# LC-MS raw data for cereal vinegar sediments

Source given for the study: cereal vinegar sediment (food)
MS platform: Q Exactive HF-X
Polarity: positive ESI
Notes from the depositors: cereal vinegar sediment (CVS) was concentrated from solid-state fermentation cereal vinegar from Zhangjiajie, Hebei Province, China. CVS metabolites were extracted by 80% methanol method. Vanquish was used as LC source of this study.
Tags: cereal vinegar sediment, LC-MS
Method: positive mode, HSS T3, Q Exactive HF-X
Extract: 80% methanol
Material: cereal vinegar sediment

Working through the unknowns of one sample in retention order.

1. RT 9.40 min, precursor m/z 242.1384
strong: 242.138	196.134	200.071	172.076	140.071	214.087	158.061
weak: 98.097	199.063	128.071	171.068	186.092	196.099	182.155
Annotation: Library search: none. No confident formula. Precursor loses CH2O2 to 196.134. By mass alone: 140.071 C7H10NO2+, 128.071 C6H10NO2+, 98.097 C6H12N+.

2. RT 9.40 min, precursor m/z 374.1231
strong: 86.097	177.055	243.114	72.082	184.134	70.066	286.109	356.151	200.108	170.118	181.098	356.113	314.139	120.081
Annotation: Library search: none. No confident formula. By mass alone: 170.118 C9H16NO2+, 120.081 C8H10N+, 86.097 C5H12N+, 70.066 C4H8N+. Often a marker: 86.097 (leucine or isoleucine immonium), 70.066 (proline immonium); isomers are possible.

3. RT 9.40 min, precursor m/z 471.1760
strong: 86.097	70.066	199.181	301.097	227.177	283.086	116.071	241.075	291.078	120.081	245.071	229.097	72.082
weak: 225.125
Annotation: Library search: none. No confident formula. By mass alone: 120.081 C8H10N+, 116.071 C5H10NO2+, 86.097 C5H12N+, 72.082 C4H10N+, 70.066 C4H8N+. Often a marker: 86.097 (leucine or isoleucine immonium), 70.066 (proline immonium); isomers are possible.

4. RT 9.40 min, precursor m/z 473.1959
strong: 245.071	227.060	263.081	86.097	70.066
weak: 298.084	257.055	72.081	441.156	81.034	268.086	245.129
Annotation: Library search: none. No confident formula. By mass alone: 86.097 C5H12N+, 81.034 C5H5O+, 72.081 C4H10N+, 70.066 C4H8N+. Often a marker: 86.097 (leucine or isoleucine immonium); isomers are possible.

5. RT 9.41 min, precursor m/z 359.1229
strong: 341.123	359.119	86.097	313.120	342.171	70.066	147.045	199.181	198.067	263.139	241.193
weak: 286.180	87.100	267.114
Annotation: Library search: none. No confident formula. Precursor loses CH2O2 to 313.120. By mass alone: 86.097 C5H12N+, 70.066 C4H8N+. Often a marker: 86.097 (leucine or isoleucine immonium); isomers are possible.

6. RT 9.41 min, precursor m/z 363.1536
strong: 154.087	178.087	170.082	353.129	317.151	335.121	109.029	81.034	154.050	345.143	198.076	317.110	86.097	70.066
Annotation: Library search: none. No confident formula. By mass alone: 170.082 C8H12NO3+, 154.087 C8H12NO2+, 154.050 C7H8NO3+, 109.029 C6H5O2+, 86.097 C5H12N+, 81.034 C5H5O+, 70.066 C4H8N+. Often a marker: 86.097 (leucine or isoleucine immonium), 70.066 (proline immonium); isomers are possible.

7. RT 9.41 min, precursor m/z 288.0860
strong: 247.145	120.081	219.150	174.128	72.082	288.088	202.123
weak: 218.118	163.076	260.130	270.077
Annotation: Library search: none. No confident formula. By mass alone: 120.081 C8H10N+, 72.082 C4H10N+. Often a marker: 120.081 (phenylalanine immonium); isomers are possible.

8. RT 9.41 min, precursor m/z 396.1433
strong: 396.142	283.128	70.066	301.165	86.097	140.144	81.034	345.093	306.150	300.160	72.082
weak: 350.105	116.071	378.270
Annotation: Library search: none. No confident formula. By mass alone: 140.144 C9H18N+, 116.071 C5H10NO2+, 86.097 C5H12N+, 81.034 C5H5O+, 72.082 C4H10N+. Often a marker: 86.097 (leucine or isoleucine immonium); isomers are possible.

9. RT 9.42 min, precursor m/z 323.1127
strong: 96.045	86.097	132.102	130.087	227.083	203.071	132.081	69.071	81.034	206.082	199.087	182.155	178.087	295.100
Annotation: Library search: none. No confident formula. By mass alone: 132.102 C6H14NO2+, 132.081 C9H10N+, 130.087 C6H12NO2+, 96.045 C5H6NO+, 86.097 C5H12N+, 81.034 C5H5O+, 69.071 C5H9+. Often a marker: 86.097 (leucine or isoleucine immonium); isomers are possible.

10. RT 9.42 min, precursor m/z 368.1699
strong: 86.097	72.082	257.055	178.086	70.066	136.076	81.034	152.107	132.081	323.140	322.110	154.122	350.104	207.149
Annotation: Best ion formula, uncertain: C18H26NO7+. This ion alone may not settle the call. (p = 0.71).
Peaks: 70.066 = C4H8N+; 72.082 = C4H10N+; 81.034 = C5H5O+; 86.097 = C5H12N+; 132.081 = C9H10N+; 136.076 = C8H10NO+; 152.107 = C9H14NO+; 154.122 = C9H16NO+; 178.086 = C10H12NO2+

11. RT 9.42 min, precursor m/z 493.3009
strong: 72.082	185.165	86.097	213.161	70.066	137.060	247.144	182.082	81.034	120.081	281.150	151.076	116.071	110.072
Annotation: Ion C25H41N4O6+, likely [M+H]+ of C25H40N4O6; structure open. This scan alone may not settle the call. (p = 0.81).
Peaks: 70.066 = C4H8N+; 72.082 = C4H10N+; 81.034 = C5H5O+; 86.097 = C5H12N+; 110.072 = C5H8N3+; 116.071 = C5H10NO2+; 120.081 = C8H10N+; 137.060 = C8H9O2+; 151.076 = C9H11O2+; 182.082 = C9H12NO3+; 185.165 = C10H21N2O+; 213.161 = C11H21N2O2+; 247.144 = C14H19N2O2+

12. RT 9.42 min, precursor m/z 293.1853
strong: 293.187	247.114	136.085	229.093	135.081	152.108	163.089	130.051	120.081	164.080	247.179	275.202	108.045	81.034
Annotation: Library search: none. No confident formula. By mass alone: 152.108 C9H14NO+, 135.081 C9H11O+, 130.051 C5H8NO3+, 120.081 C8H10N+, 108.045 C6H6NO+, 81.034 C5H5O+. Often a marker: 120.081 (phenylalanine immonium); isomers are possible.

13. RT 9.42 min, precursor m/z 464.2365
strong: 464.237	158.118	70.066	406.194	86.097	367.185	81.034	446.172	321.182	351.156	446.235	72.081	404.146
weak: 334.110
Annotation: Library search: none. No confident formula. By mass alone: 158.118 C8H16NO2+, 86.097 C5H12N+, 81.034 C5H5O+, 72.081 C4H10N+, 70.066 C4H8N+. Often a marker: 86.097 (leucine or isoleucine immonium), 70.066 (proline immonium); isomers are possible.

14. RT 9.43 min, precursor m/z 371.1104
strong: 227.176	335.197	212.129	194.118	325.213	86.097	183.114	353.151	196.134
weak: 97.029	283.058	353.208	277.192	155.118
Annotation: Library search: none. No confident formula. By mass alone: 97.029 C5H5O2+, 86.097 C5H12N+.

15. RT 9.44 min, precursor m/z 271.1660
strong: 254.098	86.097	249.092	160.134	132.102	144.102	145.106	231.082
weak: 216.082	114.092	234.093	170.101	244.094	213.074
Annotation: Best ion formula, uncertain: C13H23N2O4+. This scan alone may not settle the call. Some main peaks are unassigned, so the spectrum may be mixed.

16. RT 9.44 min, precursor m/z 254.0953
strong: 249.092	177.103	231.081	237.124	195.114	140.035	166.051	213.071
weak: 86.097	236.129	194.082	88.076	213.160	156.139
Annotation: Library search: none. No confident formula. By mass alone: 88.076 C4H10NO+, 86.097 C5H12N+.

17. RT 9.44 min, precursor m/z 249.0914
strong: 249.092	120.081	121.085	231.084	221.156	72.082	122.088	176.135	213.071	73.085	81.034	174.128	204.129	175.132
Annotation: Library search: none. No confident formula. Precursor loses 2 H2O to 213.071. By mass alone: 174.128 C12H16N+, 120.081 C8H10N+, 81.034 C5H5O+, 72.082 C4H10N+. Often a marker: 120.081 (phenylalanine immonium); isomers are possible.

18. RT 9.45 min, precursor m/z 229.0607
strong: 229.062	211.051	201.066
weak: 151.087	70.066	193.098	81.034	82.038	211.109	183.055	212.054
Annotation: Ion C12H9N2O3+, likely [M+H]+ of C12H8N2O3; structure open.

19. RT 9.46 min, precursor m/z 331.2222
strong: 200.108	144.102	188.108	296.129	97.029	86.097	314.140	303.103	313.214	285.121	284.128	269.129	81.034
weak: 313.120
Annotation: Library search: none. Formula candidates: C16H31N2O5+ (score 0.79, explains 47%). Top candidate: [M+H]+ of C16H30N2O5. Under C16H31N2O5+: fragment formulas: 313.214 C16H29N2O4+, 200.108 C13H14NO+, 144.102 C7H14NO2+, 97.029 C5H5O2+, 86.097 C5H12N+, 81.034 C5H5O+. Precursor loses H2O to 313.214.

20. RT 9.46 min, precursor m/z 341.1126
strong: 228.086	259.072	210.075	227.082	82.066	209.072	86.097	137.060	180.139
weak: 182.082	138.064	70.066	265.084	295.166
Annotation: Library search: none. No confident formula. Precursor loses C5H8O4 to 209.072. By mass alone: 86.097 C5H12N+, 82.066 C5H8N+.

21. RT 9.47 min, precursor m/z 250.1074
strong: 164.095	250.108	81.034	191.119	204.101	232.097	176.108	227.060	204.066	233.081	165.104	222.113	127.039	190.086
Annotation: Best ion formula, uncertain: C13H16NO4+.

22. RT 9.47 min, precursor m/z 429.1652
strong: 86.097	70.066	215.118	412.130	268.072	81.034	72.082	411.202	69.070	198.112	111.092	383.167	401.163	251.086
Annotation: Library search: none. No confident formula. By mass alone: 111.092 C6H11N2+, 86.097 C5H12N+, 81.034 C5H5O+, 72.082 C4H10N+, 70.066 C4H8N+, 69.070 C5H9+. Often a marker: 86.097 (leucine or isoleucine immonium), 70.066 (proline immonium); isomers are possible.

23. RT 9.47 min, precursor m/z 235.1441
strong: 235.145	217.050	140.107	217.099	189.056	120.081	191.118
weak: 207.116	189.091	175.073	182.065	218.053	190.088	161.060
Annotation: Composition C13H19N2O2+; not identified further. May be an in-source fragment.

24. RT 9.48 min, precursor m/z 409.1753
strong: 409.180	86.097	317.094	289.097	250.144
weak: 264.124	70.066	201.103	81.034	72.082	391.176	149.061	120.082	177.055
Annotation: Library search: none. No confident formula. By mass alone: 120.082 C8H10N+, 86.097 C5H12N+, 81.034 C5H5O+, 72.082 C4H10N+, 70.066 C4H8N+. Often a marker: 120.082 (phenylalanine immonium), 86.097 (leucine or isoleucine immonium), 70.066 (proline immonium); isomers are possible.

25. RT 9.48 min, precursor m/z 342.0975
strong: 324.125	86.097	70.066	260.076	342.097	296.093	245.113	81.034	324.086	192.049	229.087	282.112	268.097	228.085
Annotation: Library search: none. No confident formula. Precursor loses CH2O2 to 296.093, C2H2O3 to 268.097. By mass alone: 86.097 C5H12N+, 81.034 C5H5O+, 70.066 C4H8N+. Often a marker: 86.097 (leucine or isoleucine immonium), 70.066 (proline immonium); isomers are possible.

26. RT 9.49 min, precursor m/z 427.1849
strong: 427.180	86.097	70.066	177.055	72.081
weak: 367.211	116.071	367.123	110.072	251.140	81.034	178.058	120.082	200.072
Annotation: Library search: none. No confident formula. By mass alone: 116.071 C5H10NO2+, 110.072 C5H8N3+, 86.097 C5H12N+, 81.034 C5H5O+, 72.081 C4H10N+, 70.066 C4H8N+. Often a marker: 110.072 (histidine immonium), 86.097 (leucine or isoleucine immonium), 70.066 (proline immonium); isomers are possible.

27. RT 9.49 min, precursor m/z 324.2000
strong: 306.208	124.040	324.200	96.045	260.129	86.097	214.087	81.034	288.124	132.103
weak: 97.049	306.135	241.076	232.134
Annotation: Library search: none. No confident formula. By mass alone: 132.103 C6H14NO2+, 124.040 C6H6NO2+, 96.045 C5H6NO+, 86.097 C5H12N+, 81.034 C5H5O+. Often a marker: 86.097 (leucine or isoleucine immonium); isomers are possible.

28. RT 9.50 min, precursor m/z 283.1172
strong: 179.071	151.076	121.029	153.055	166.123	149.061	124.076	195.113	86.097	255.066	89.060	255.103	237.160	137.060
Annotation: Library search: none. No confident formula. Precursor loses C5H8O4 to 151.076, C6H10O4 to 137.060. By mass alone: 153.055 C8H9O3+, 124.076 C7H10NO+, 89.060 C4H9O2+, 86.097 C5H12N+. Often a marker: 89.060 (polyethylene glycol unit), 86.097 (leucine or isoleucine immonium); isomers are possible.

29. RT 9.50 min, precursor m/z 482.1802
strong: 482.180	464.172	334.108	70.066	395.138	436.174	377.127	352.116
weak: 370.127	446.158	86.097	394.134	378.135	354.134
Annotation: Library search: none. No confident formula. Precursor loses H2O to 464.172. By mass alone: 86.097 C5H12N+, 70.066 C4H8N+. Often a marker: 70.066 (proline immonium); isomers are possible.
